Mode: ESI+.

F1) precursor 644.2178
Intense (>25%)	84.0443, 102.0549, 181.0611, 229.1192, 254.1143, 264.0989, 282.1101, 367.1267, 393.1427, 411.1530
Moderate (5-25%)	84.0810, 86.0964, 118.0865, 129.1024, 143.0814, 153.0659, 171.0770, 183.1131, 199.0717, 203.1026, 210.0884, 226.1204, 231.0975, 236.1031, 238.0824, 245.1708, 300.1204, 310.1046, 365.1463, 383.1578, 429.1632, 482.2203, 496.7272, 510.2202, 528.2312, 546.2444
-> Likely formula C22H38N5O15P ([M+H]+, ion C22H39N5O15P+). Retention time: 122 s.
Peak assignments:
  84.0443: C4H6NO+
  84.0810: C5H10N+
  86.0964: C5H12N+
  102.0549: C4H8NO2+
  118.0865: C5H12NO2+
  129.1024: C6H13N2O+
  143.0814: C6H11N2O2+
  153.0659: C7H9N2O2+
  171.0770: C7H11N2O3+
  181.0611: C8H9N2O3+
  183.1131: C9H15N2O2+
  199.0717: C8H11N2O4+
  203.1026: C8H15N2O4+
  210.0884: C7H17NO4P+
  226.1204: C8H21NO4P+
  231.0975: C9H15N2O5+
  236.1031: C11H14N3O3+
  238.0824: C10H12N3O4+
  264.0989: C10H19NO5P+
  300.1204: C10H23NO7P+
  310.1046: C11H21NO7P+
  367.1267: C13H24N2O8P+
  383.1578: C14H28N2O8P+
  393.1427: C15H26N2O8P+
  411.1530: C15H28N2O9P+
  510.2202: C20H37N3O10P+
  528.2312: C20H39N3O11P+

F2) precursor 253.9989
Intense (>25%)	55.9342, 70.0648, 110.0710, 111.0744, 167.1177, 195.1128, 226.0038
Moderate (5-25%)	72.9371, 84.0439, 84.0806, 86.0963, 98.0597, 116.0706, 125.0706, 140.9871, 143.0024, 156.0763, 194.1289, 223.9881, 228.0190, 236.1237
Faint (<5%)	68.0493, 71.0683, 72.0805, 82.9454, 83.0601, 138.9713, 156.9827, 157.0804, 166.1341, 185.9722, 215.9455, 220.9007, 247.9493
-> Precursor loses CO to 226.0038, CH2O to 223.9881. No formula scored well. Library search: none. Retention time: 94 s.

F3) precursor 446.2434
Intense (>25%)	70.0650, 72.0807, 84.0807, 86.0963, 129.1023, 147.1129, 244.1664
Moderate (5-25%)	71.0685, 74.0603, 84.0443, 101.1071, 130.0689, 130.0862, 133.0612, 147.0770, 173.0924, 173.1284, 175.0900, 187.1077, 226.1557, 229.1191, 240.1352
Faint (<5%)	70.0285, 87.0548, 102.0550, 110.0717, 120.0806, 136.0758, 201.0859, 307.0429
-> Likely formula C19H35N5O5S ([M+H]+, ion C19H36N5O5S+). Retention time: 105 s.
Peak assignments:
  70.0285: C3H4NO+
  70.0650: C4H8N+
  72.0807: C4H10N+
  74.0603: C3H8NO+
  84.0443: C4H6NO+
  84.0807: C5H10N+
  86.0963: C5H12N+
  87.0548: C3H7N2O+
  101.1071: C5H13N2+
  102.0550: C4H8NO2+
  129.1023: C6H13N2O+
  130.0689: C6H12NS+
  130.0862: C6H12NO2+
  133.0612: C4H9N2O3+
  136.0758: C8H10NO+
  147.0770: C5H11N2O3+
  147.1129: C6H15N2O2+
  173.0924: C7H13N2O3+
  173.1284: C8H17N2O2+
  175.0900: C7H15N2OS+
  187.1077: C8H15N2O3+
  226.1557: C11H20N3O2+
  229.1191: C10H17N2O4+
  244.1664: C11H22N3O3+
Possible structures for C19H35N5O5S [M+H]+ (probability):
  CSCCC(N)C(=O)NC(C)C(=O)N1CCCC1C(=O)NC(CCCCN)C(=O)O (in silico), p=0.07
  CSCCC(NC(=O)C(C)N)C(=O)N1CCCC1C(=O)NC(CCCCN)C(=O)O (in silico), p=0.03
  none of these, p=0.90

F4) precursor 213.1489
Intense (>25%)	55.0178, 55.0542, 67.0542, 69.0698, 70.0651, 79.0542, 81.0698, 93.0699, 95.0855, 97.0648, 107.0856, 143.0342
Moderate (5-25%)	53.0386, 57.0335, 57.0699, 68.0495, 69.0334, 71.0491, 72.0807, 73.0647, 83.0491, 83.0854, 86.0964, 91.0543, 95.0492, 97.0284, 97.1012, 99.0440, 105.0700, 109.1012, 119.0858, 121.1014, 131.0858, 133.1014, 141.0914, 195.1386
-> Precursor loses H2O to 195.1386. Fragments with one fitting formula: 141.0914 C8H13O2+, 121.1014 C9H13+, 109.1012 C8H13+, 107.0856 C8H11+, 99.0440 C5H7O2+, 97.1012 C7H13+, 97.0648 C6H9O+, 97.0284 C5H5O2+, 95.0855 C7H11+, 95.0492 C6H7O+, 93.0699 C7H9+, 83.0854 C6H11+, 83.0491 C5H7O+, 81.0698 C6H9+, 79.0542 C6H7+, 73.0647 C4H9O+, 71.0491 C4H7O+, 69.0698 C5H9+, 69.0334 C4H5O+, 67.0542 C5H7+, 57.0699 C4H9+, 57.0335 C3H5O+, 55.0542 C4H7+, 55.0178 C3H3O+, 53.0386 C4H5+. No formula scored well. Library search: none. Retention time: 99 s.

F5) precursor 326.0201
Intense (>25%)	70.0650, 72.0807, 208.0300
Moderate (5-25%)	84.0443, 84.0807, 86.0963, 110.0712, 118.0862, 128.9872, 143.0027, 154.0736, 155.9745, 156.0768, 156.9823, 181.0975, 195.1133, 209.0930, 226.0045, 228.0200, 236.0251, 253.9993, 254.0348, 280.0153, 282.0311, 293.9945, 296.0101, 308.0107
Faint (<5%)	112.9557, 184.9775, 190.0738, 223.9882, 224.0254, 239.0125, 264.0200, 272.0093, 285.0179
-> Fragments with one fitting formula: 118.0862 C5H12NO2+, 110.0712 C5H8N3+, 86.0963 C5H12N+, 84.0807 C5H10N+, 84.0443 C4H6NO+, 72.0807 C4H10N+, 70.0650 C4H8N+. Possible markers: 110.0712 (histidine immonium), 84.0443 (glutamate or glutamine fragment), 70.0650 (proline immonium). No formula scored well. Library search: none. Retention time: 113 s.

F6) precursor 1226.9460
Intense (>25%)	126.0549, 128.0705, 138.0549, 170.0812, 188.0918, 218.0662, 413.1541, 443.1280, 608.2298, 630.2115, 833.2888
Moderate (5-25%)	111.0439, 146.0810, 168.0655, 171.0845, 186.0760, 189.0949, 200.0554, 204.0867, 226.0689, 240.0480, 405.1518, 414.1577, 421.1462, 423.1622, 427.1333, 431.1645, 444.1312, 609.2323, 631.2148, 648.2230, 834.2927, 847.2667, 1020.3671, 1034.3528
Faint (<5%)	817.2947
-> Fragments with one fitting formula: 170.0812 C8H12NO3+, 168.0655 C8H10NO3+, 146.0810 C6H12NO3+, 138.0549 C7H8NO2+, 128.0705 C6H10NO2+, 126.0549 C6H8NO2+, 111.0439 C6H7O2+. No formula scored well. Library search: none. Retention time: 120 s.

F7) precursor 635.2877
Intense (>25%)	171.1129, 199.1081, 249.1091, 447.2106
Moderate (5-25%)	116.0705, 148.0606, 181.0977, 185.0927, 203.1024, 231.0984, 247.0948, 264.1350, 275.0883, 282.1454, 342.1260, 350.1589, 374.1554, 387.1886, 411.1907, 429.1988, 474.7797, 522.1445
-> Fragments with one fitting formula: 171.1129 C8H15N2O2+, 148.0606 C5H10NO4+, 116.0705 C5H10NO2+. No formula scored well. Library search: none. Retention time: 78 s.

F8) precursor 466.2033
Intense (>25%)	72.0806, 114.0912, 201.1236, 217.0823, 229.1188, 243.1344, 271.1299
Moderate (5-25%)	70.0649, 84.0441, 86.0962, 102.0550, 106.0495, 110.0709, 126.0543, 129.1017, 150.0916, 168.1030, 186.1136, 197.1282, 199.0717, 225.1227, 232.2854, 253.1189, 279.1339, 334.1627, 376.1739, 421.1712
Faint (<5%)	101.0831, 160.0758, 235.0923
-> Fragments with one fitting formula: 150.0916 C9H12NO+, 114.0912 C6H12NO+, 110.0709 C5H8N3+, 106.0495 C3H8NO3+, 102.0550 C4H8NO2+, 86.0962 C5H12N+, 84.0441 C4H6NO+, 72.0806 C4H10N+, 70.0649 C4H8N+. Possible markers: 86.0962 (leucine or isoleucine immonium). No formula scored well. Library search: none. Retention time: 92 s.

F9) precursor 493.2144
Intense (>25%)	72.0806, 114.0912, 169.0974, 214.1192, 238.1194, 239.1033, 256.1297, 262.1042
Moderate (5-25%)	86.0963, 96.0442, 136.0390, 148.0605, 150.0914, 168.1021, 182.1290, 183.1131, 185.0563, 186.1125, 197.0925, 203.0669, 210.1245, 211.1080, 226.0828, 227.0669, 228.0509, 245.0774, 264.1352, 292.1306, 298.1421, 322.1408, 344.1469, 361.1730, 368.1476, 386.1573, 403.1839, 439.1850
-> Fragments with one fitting formula: 169.0974 C8H13N2O2+, 168.1021 C9H14NO2+, 150.0914 C9H12NO+, 148.0605 C5H10NO4+, 114.0912 C6H12NO+, 96.0442 C5H6NO+, 86.0963 C5H12N+, 72.0806 C4H10N+. No formula scored well. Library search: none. Retention time: 95 s.

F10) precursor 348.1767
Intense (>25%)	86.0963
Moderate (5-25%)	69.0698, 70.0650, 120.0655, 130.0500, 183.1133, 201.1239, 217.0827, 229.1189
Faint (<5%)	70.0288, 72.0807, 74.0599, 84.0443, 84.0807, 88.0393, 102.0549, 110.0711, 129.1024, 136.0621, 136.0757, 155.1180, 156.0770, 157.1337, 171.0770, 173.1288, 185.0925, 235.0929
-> Tentatively Ile-Asp-Thr, CCC(C)C(N)C(=O)NC(CC(=O)O)C(=O)NC(C(=O)O)C(C)O or a related isomer (C14H25N3O7, [M+H]+). Retention time: 103 s.
Peak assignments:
  69.0698: C5H9+
  70.0650: C4H8N+
  74.0599: C3H8NO+
  86.0963: C5H12N+
  120.0655: C4H10NO3+
  130.0500: C5H8NO3+
  183.1133: C9H15N2O2+
  201.1239: C9H17N2O3+
  217.0827: C8H13N2O5+
  229.1189: C10H17N2O4+
Possible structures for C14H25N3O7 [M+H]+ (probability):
  Ile-Asp-Thr, CCC(C)C(N)C(=O)NC(CC(=O)O)C(=O)NC(C(=O)O)C(C)O, p=0.35
  Leu-Asp-Thr, CC(C)CC(N)C(=O)NC(CC(=O)O)C(=O)NC(C(=O)O)C(C)O, p=0.05
  none of these, p=0.60

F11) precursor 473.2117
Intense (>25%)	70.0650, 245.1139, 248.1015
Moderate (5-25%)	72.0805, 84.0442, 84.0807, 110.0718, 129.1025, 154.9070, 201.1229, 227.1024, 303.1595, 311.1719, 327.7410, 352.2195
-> Likely formula C10H15N3O3 ([2M+Na]+, ion C20H30N6NaO6+). Class: Carboxylic acids and derivatives. This ion alone may not settle the call. Retention time: 93 s.
Peak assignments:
  70.0650: C4H8N+
  72.0805: C4H10N+
  84.0442: C4H6NO+
  84.0807: C5H10N+
  110.0718: C5H8N3+
  129.1025: C6H13N2O+
  201.1229: C9H17N2O3+

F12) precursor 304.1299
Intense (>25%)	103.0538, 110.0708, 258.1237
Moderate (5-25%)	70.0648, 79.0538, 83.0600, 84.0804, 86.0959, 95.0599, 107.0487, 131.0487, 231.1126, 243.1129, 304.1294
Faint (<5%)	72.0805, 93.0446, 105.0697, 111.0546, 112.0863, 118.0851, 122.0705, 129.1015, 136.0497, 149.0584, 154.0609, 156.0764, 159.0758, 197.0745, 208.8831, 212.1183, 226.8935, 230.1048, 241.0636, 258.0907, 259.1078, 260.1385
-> Tentative composition C15H18N3O4+. This scan alone may not settle the call. Retention time: 97 s.
Peak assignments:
  70.0648: C4H8N+
  72.0805: C4H10N+
  79.0538: C6H7+
  83.0600: C4H7N2+
  84.0804: C5H10N+
  86.0959: C5H12N+
  95.0599: C5H7N2+
  103.0538: C8H7+
  107.0487: C7H7O+
  110.0708: C5H8N3+
  131.0487: C9H7O+
  231.1126: C13H15N2O2+ (C2H3NO2 lost)
  243.1129: C14H15N2O2+ (CH3NO2 lost)
  258.1237: C14H16N3O2+ (CH2O2 lost)
  304.1294: C15H18N3O4+ precursor

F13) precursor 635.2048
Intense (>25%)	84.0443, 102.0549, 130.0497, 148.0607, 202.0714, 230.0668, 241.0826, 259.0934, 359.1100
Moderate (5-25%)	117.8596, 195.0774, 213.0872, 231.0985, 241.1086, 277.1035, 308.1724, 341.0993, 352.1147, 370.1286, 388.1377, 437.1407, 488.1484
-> Fragments with one fitting formula: 130.0497 C5H8NO3+, 102.0549 C4H8NO2+, 84.0443 C4H6NO+. Possible markers: 84.0443 (glutamate or glutamine fragment). Tentative formulas, best first: C24H35N4O16+, score 0.19. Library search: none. Retention time: 106 s.

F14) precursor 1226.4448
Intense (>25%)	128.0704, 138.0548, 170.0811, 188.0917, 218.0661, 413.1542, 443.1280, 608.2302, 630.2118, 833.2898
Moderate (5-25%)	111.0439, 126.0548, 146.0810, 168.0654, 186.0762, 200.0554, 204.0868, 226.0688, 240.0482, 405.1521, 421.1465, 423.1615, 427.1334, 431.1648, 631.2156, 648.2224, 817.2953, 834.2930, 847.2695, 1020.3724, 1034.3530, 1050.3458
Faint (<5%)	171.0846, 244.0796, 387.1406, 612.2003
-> Fragments with one fitting formula: 170.0811 C8H12NO3+, 168.0654 C8H10NO3+, 146.0810 C6H12NO3+, 138.0548 C7H8NO2+, 128.0704 C6H10NO2+, 126.0548 C6H8NO2+, 111.0439 C6H7O2+. No formula scored well. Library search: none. Retention time: 120 s.

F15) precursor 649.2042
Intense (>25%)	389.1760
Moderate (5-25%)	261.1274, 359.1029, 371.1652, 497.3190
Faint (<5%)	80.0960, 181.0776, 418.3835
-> Tentative formulas, best first: C33H33N2O12+, score 0.13. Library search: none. Retention time: 85 s.

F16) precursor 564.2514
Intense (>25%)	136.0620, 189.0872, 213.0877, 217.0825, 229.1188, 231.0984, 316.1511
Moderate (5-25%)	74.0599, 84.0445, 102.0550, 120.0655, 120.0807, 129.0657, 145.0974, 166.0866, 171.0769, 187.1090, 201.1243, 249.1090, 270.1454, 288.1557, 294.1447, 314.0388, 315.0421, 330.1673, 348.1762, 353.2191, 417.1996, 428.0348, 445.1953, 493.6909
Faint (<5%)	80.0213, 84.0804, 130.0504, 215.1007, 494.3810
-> Tentative composition C22H38N5O12+. This ion alone may not settle the call. Retention time: 108 s.
Peak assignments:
  74.0599: C3H8NO+
  84.0445: C4H6NO+
  84.0804: C5H10N+
  102.0550: C4H8NO2+
  120.0655: C4H10NO3+
  120.0807: C8H10N+
  129.0657: C5H9N2O2+
  130.0504: C5H8NO3+
  136.0620: C5H6N5+
  145.0974: C6H13N2O2+
  166.0866: C9H12NO2+
  171.0769: C7H11N2O3+
  189.0872: C7H13N2O4+
  213.0877: C9H13N2O4+
  217.0825: C8H13N2O5+
  229.1188: C10H17N2O4+
  231.0984: C9H15N2O5+
  249.1090: C9H17N2O6+
  270.1454: C12H20N3O4+
  288.1557: C12H22N3O5+
  294.1447: C14H20N3O4+
  314.0388: C11H10N2O9+•
  315.0421: C6H11N4O11+
  316.1511: C13H22N3O6+
  330.1673: C16H26O7+•
  348.1762: C14H26N3O7+
  353.2191: C17H29N4O4+

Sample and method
Organism: Escherichia coli
Mass spectrometer: Orbitrap ID-X
Study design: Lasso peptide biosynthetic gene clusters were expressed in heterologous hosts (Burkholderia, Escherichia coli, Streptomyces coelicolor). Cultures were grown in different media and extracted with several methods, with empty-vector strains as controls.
Medium: LB
Method: Orbitrap ID-X LC-MS/MS
Extract: methanol pellet extraction
Dataset: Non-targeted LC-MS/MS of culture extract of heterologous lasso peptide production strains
